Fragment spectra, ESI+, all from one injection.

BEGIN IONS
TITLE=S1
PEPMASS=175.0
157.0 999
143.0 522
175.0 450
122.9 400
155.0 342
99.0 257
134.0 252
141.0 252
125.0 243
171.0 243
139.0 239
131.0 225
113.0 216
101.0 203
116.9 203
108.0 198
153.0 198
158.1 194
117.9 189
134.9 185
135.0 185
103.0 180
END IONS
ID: Reads as inorganic or metal-containing ion. Retention time: 1.6 min.

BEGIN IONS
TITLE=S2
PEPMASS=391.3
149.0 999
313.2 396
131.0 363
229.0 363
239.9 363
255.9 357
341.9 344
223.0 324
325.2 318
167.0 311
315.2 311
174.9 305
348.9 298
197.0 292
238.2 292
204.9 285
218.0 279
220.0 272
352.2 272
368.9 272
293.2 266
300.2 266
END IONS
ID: Tentative composition C24H39O4+. Retention time: 1.6 min.

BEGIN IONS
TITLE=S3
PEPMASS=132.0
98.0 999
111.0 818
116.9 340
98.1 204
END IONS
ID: Reads as inorganic or metal-containing ion. Retention time: 2.2 min.

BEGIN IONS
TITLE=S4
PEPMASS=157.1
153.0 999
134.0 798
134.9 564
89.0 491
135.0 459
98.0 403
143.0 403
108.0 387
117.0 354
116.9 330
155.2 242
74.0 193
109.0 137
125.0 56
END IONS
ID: Tentative composition C6H14NaO3+. The call may need more than this one scan. Retention time: 2.7 min.

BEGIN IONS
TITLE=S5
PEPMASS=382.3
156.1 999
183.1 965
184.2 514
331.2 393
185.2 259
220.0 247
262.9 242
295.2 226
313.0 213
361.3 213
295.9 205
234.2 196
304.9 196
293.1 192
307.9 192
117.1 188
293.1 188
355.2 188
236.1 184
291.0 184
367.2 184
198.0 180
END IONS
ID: Tentative composition C20H40N5O2+. Another ion of the same compound would help confirm this. Retention time: 3.6 min.

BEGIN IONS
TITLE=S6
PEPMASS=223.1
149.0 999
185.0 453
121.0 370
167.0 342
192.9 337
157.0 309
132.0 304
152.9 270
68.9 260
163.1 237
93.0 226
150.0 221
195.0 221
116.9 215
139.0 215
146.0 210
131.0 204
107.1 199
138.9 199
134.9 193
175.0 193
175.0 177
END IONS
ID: Tentative composition C12H15O4+. Retention time: 5.1 min.

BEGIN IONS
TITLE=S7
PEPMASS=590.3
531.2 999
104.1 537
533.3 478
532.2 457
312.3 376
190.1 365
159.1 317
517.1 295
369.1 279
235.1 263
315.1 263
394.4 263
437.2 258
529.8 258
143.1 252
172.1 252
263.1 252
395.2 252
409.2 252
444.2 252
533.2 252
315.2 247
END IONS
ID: Tentative composition C30H50NNaO7P+. The call may need more than this one scan. Retention time: 6.1 min.

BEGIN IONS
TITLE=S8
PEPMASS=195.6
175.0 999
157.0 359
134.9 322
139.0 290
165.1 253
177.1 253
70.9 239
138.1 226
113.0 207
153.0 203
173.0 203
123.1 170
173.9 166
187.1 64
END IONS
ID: Reads as inorganic or metal-containing ion. Retention time: 6.9 min.

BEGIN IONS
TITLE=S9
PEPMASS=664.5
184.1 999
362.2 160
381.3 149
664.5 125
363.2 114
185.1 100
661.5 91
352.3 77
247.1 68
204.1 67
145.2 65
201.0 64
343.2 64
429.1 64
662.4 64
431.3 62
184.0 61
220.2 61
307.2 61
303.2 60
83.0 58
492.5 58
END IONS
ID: Likely the lipid PC 27:0 (C35H70NO8P, [M+H]+). Retention time: 8.2 min.

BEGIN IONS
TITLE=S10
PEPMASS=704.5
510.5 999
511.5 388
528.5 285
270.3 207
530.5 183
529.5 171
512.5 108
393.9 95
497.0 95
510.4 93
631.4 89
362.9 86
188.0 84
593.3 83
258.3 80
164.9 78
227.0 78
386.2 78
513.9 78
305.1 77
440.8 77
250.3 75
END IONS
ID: Likely Alpha-Galactouronosylceramide II, CCCCCCCCCCCCCCCC(O)C(COC1OC(C(=O)O)C(O)C(O)C1O)NC(=O)C(O)CCCCCCCCCCCC or a close isomer (C38H73NO10, [M+H]+). Retention time: 8.7 min.
Candidates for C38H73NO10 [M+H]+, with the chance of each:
  Alpha-Galactouronosylceramide II, CCCCCCCCCCCCCCCC(O)C(COC1OC(C(=O)O)C(O)C(O)C1O)NC(=O)C(O)CCCCCCCCCCCC: 0.72
  none of these: 0.28

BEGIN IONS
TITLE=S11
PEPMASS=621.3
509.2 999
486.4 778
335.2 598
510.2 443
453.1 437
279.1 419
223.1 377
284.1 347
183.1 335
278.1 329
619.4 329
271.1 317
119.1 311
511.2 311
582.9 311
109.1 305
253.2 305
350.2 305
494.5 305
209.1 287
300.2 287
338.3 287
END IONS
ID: C33H51O7P2+; most likely C33H50O7P2 as [M+H]+. No structure assigned. A better scan would help confirm this. Retention time: 9.1 min.
Candidates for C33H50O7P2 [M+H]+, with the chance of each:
  CC(C)(C)c1ccc(OP2OCC3(CO2)COP(=O)(Oc2ccc(C(C)(C)C)cc2C(C)(C)C)OC3)c(C(C)(C)C)c1: 0.29
  CC(C)(C)c1ccc(OP2(=O)OCC3(CO2)COP(=O)(c2ccc(C(C)(C)C)cc2C(C)(C)C)OC3)c(C(C)(C)C)c1 (in silico): 0.03
  none of these: 0.68

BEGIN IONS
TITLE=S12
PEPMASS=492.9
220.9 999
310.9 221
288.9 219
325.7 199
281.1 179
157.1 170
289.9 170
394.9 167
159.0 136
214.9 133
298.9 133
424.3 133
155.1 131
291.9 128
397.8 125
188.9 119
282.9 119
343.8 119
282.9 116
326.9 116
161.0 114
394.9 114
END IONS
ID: Reads as inorganic or metal-containing ion. Retention time: 13.2 min.

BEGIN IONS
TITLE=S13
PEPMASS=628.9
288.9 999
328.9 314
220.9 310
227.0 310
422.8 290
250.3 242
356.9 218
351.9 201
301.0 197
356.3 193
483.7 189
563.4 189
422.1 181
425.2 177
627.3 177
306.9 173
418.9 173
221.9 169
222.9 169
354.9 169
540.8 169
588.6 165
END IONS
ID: Reads as inorganic or metal-containing ion. Retention time: 13.2 min.

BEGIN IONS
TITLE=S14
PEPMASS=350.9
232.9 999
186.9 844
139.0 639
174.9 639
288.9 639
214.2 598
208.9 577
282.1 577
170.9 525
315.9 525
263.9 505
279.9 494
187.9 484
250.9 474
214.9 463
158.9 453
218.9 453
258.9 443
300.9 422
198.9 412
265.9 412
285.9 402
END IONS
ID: Reads as inorganic or metal-containing ion. Retention time: 13.3 min.

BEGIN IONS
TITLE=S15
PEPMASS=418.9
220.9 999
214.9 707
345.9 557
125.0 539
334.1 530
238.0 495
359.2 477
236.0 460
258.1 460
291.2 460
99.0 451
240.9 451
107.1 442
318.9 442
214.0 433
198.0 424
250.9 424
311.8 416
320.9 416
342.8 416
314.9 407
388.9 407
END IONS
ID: Reads as inorganic or metal-containing ion. Retention time: 13.3 min.

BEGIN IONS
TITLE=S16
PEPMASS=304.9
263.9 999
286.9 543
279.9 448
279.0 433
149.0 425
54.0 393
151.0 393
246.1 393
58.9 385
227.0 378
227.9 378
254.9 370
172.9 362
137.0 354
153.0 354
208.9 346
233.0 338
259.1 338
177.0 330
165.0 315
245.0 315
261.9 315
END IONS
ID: Reads as inorganic or metal-containing ion. Retention time: 13.5 min.

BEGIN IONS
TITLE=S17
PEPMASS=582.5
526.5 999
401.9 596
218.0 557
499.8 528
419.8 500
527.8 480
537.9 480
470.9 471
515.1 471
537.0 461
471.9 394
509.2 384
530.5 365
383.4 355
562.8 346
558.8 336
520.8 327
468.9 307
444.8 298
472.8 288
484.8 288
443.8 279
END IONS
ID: Reads as inorganic or metal-containing ion. Retention time: 13.7 min.

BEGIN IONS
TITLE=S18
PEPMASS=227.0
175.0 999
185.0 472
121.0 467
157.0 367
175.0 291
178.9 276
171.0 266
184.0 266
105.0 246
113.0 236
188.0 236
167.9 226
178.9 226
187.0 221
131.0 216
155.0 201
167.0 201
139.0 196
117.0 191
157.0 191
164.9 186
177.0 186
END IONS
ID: Reads as inorganic or metal-containing ion. Retention time: 13.9 min.

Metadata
Organism listed for the study: Bryozoan and Tunicates
Instrument: maXis
Study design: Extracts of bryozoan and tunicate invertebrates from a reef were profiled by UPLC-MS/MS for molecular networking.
Preparation in this study: Invertebrate extracts analysed by UPLC-MS/MS on a maXis instrument.
Method: UPLC-MS/MS, maXis
Material: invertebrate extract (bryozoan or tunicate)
Dataset: Moorea Reef Invertebrate Interactions UPLC MS/MS
